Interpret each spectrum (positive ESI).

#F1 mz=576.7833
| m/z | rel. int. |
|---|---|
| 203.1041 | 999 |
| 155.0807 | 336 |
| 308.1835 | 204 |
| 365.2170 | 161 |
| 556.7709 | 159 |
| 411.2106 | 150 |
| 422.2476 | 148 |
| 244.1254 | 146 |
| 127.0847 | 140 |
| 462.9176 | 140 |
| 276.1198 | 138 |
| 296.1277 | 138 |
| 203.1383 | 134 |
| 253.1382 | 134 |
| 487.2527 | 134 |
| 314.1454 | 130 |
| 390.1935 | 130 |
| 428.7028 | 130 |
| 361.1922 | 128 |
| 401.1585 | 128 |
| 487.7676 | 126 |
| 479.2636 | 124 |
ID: Unassigned. RT 174 s.

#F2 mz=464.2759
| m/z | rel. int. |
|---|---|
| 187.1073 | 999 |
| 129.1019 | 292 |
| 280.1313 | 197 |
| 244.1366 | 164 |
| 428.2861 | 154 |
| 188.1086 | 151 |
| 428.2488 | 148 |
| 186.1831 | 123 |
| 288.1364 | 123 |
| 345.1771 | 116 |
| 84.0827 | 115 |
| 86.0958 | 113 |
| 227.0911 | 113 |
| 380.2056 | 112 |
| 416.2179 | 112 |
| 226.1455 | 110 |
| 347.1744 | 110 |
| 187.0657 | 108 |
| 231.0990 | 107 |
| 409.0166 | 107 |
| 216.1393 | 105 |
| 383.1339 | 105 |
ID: By mass alone: 86.0958 C5H12N+. RT 206 s.

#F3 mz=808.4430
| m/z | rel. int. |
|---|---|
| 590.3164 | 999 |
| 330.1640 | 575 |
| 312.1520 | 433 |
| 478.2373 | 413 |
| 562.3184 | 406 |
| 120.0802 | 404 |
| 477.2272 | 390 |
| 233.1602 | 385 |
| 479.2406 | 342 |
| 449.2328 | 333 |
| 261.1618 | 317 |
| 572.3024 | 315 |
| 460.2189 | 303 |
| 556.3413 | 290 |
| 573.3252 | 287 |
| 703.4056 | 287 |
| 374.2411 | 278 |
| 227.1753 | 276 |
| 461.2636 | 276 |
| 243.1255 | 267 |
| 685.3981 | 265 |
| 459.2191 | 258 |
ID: By mass alone: 120.0802 C8H10N+. Possible markers: 120.0802 (phenylalanine immonium). RT 256 s.

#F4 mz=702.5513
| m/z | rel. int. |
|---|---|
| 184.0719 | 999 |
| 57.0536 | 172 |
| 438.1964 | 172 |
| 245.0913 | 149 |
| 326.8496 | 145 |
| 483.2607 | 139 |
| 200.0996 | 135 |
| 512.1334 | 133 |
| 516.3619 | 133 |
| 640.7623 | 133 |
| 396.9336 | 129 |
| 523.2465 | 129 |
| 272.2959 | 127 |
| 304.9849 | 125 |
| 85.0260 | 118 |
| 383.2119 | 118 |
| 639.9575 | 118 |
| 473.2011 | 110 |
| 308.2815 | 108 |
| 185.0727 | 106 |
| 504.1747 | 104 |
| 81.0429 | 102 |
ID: Unknown. RT 388 s.

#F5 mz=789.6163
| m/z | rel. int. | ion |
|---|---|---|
| 184.0726 | 999 |  |
| 177.1077 | 160 |  |
| 267.2702 | 139 |  |
| 605.5502 | 137 |  |
| 604.5248 | 124 |  |
| 111.1199 | 119 |  |
| 789.6132 | 115 | precursor |
| 339.2791 | 113 |  |
| 785.6041 | 107 |  |
| 101.1010 | 102 |  |
| 185.0670 | 102 | C8H11NO4+• |
| 196.1378 | 102 |  |
| 125.1451 | 100 |  |
| 461.3119 | 100 |  |
| 596.3035 | 94 |  |
| 393.0032 | 92 |  |
| 647.6050 | 92 | C41H79N2O3+ |
| 354.3010 | 90 | C21H40NO3+ |
| 146.9851 | 89 | C4H4O4P+ |
| 427.1329 | 89 |  |
| 223.1664 | 86 | C9H23N2O4+ |
| 420.8781 | 86 |  |
ID: C43H86N2O8P+; most likely C43H82NO8P as [M+NH4]+. No structure assigned. A better scan would help confirm this. Confidence 0.73. RT 460 s.

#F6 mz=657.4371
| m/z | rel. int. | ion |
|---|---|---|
| 323.1847 | 999 | C18H27O5+ |
| 267.1231 | 507 | C14H19O5+ |
| 471.2377 | 258 | C27H35O7+ |
| 324.1863 | 209 |  |
| 415.1736 | 187 | C23H27O7+ |
| 161.0835 | 124 |  |
| 527.2963 | 121 |  |
| 163.1086 | 110 |  |
| 433.1869 | 109 | C23H29O8+ |
| 268.1245 | 95 |  |
| 149.0587 | 93 | C9H9O2+ |
| 379.2511 | 88 |  |
| 416.1891 | 87 |  |
| 219.1742 | 85 | C15H23O+ |
| 259.1674 | 84 | C17H23O2+ |
| 415.2326 | 79 | C21H35O8+ |
| 107.0527 | 72 |  |
| 417.1846 | 70 |  |
| 469.1975 | 70 |  |
| 325.1964 | 67 | C25H25+ |
| 248.1043 | 66 |  |
| 489.5223 | 63 |  |
ID: [M+H]+ of C39H60O8; best candidate, uncertain: CC(C)(C)c1cc(CCC(=O)OCC(CO)(CO)COC(=O)CCc2cc(C(C)(C)C)c(O)c(C(C)(C)C)c2)cc(C(C)(C)C)c1O. Confidence 0.60. RT 508 s.
Chance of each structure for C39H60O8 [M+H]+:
CC(C)(C)c1cc(CCC(=O)OCC(CO)(CO)COC(=O)CCc2cc(C(C)(C)C)c(O)c(C(C)(C)C)c2)cc(C(C)(C)C)c1O: 60%
CC(C)(C)c1cc(CCC(=O)OCC(C)(COC(=O)CCc2cc(C(C)(C)C)c(O)c(C(C)(C)C)c2)C(O)O)cc(C(C)(C)C)c1O: 7%
other: 33%

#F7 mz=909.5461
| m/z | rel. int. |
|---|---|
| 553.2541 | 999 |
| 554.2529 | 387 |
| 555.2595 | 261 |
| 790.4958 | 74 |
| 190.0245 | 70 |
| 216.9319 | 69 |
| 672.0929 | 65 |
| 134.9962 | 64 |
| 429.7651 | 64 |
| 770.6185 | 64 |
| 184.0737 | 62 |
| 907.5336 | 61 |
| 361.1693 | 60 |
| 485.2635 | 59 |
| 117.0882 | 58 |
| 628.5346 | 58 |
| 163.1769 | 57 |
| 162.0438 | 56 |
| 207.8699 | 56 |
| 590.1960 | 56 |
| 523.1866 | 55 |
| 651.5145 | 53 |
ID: A weak lead: PI 38:4, C47H83O13P, [M+Na]+. Confidence 0.58. RT 513 s.

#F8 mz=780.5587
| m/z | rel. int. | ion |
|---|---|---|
| 184.0721 | 999 |  |
| 780.5501 | 287 | precursor |
| 723.4927 | 265 | C41H72O8P+ (loss of C3H7N) |
| 135.1191 | 245 |  |
| 597.4861 | 211 |  |
| 146.9815 | 207 |  |
| 599.4937 | 207 |  |
| 526.3323 | 195 | C28H49NO6P+ |
| 721.5005 | 187 | C41H72NO7P+• |
| 385.2662 | 175 |  |
| 575.5075 | 171 |  |
| 339.2879 | 153 | C21H39O3+ |
| 577.5222 | 151 |  |
| 140.0717 | 143 |  |
| 124.0113 | 141 |  |
| 393.3225 | 139 |  |
| 93.0680 | 131 |  |
| 185.0749 | 131 |  |
| 421.3310 | 131 | C26H45O4+ |
| 247.2345 | 129 |  |
| 186.0762 | 127 |  |
| 390.3122 | 125 | C21H45NO3P+ |
ID: Ion formula probably C44H79NO8P+. A better scan would help confirm this. Confidence 0.64. RT 541 s.

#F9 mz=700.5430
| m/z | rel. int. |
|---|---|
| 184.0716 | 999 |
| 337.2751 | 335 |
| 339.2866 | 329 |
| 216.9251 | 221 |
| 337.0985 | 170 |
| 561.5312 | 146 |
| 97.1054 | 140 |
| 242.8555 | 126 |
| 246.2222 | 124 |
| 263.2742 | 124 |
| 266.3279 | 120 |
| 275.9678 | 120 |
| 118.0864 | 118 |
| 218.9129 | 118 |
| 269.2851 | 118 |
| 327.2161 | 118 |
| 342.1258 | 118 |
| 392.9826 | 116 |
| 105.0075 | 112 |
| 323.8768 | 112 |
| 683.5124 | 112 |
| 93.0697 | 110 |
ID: By mass alone: 118.0864 C5H12NO2+, 93.0697 C7H9+. RT 547 s.

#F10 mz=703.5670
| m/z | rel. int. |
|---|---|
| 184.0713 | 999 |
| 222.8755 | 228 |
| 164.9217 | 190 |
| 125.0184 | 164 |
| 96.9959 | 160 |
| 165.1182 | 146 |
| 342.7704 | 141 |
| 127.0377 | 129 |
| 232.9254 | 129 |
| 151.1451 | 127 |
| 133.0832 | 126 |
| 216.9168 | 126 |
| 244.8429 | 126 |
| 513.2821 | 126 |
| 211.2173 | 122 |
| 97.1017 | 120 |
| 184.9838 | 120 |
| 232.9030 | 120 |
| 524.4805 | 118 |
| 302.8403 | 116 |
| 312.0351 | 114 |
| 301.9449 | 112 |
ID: By mass alone: 97.1017 C7H13+. RT 634 s.

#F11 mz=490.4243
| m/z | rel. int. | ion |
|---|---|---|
| 207.1014 | 999 | C12H15O3+ |
| 165.0924 | 388 |  |
| 147.0826 | 164 |  |
| 153.0913 | 161 | C9H13O2+ |
| 208.1036 | 135 |  |
| 82.9476 | 104 |  |
| 216.9211 | 103 |  |
| 158.9628 | 95 |  |
| 195.1032 | 92 |  |
| 166.0996 | 90 |  |
| 111.1201 | 88 |  |
| 109.0988 | 87 |  |
| 253.8741 | 84 |  |
| 294.1684 | 79 |  |
| 130.0584 | 77 |  |
| 161.0137 | 77 |  |
| 210.1845 | 77 | C13H24NO+ |
| 270.8899 | 73 |  |
| 72.9062 | 71 |  |
| 120.0042 | 71 |  |
| 218.0116 | 71 |  |
| 218.9199 | 71 |  |
ID: [M+NH4]+ of C31H52O3; a weak lead is alpha-TOCHOPHERYL ACETATE, CC(=O)Oc1c(C)c(C)c2c(c1C)CCC(C)(CCCC(C)CCCC(C)CCCC(C)C)O2 or something close to it. Confidence 0.56. RT 730 s.
Chance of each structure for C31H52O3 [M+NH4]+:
alpha-TOCHOPHERYL ACETATE, CC(=O)Oc1c(C)c(C)c2c(c1C)CCC(C)(CCCC(C)CCCC(C)CCCC(C)C)O2: 56%
CC(=O)Oc1c(C)c(C)c2c(c1C)CCC(C)(CCCCC(C)CCCC(C)CCC(C)C)O2: 3%
other: 41%

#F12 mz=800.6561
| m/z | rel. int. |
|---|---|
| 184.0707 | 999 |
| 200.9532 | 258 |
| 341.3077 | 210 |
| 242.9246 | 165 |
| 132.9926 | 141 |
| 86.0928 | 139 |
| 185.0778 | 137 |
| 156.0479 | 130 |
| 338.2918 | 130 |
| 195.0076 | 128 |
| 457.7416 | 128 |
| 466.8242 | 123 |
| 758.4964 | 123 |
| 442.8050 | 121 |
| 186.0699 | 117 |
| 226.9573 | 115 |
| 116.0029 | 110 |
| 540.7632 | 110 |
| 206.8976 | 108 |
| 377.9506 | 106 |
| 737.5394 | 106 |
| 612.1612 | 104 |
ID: Ion formula probably C46H91NO7P+. A better scan would help confirm this. Much of the strong signal is not assigned to this ion. RT 799 s.

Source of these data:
Organism: Homo sapiens
MS platform: maXis
Study design: Cross-sectional and some longitudinal sputum samples from adult patients were profiled by untargeted LC-MS/MS to relate sputum metabolome to disease severity and microbiome. Samples were extracted with ethyl acetate/methanol and with ethanol.
Sample metadata: method: C18 reversed-phase, positive ESI, maXis qTOF; material: sputum
Project: Cross Sectional CF Sputum Samples
